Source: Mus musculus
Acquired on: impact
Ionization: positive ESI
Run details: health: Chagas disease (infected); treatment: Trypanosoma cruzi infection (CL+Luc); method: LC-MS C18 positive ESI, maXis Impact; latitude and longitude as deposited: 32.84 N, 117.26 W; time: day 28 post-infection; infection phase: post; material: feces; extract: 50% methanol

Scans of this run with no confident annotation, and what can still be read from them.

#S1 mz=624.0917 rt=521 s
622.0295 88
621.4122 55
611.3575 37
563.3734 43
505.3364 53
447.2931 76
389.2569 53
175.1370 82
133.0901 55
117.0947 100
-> Formula: undetermined. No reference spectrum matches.

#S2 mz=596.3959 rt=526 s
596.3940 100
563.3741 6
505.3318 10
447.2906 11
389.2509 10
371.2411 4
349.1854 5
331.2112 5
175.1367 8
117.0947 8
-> Precursor loses C3H9NO2 to 505.3318. Formula: undetermined. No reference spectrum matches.

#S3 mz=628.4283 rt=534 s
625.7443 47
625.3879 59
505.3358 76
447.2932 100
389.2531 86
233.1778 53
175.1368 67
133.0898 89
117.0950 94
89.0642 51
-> Reads as siloxane background ion. This scan alone may not settle the call.

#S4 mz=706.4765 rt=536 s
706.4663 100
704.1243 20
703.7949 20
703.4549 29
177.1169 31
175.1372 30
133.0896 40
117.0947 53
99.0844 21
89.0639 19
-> Ion formula probably C36H68NO12+. This spectrum alone may not be enough to confirm it.

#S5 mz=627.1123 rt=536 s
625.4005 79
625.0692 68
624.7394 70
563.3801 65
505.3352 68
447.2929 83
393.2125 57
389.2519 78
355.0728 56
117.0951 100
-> Reads as siloxane background ion. This scan alone may not settle the call.

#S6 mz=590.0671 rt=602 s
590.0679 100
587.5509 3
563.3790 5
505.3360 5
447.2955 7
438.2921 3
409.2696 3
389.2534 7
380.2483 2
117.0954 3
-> Reads as inorganic or metal-containing ion. This scan alone may not settle the call.

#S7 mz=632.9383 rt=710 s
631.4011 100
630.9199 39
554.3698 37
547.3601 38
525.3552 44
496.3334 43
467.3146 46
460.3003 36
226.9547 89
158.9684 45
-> Reads as inorganic or metal-containing ion. This scan alone may not settle the call.

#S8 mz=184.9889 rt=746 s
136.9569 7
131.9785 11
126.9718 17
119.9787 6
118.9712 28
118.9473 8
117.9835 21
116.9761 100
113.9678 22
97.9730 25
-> Reads as inorganic or metal-containing ion.

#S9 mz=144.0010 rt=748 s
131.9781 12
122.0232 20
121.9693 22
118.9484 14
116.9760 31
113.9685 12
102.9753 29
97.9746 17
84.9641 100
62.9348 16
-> Reads as inorganic or metal-containing ion.

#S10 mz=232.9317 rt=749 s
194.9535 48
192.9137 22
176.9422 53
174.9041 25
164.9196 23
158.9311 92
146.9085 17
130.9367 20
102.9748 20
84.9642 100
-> Reads as inorganic or metal-containing ion.
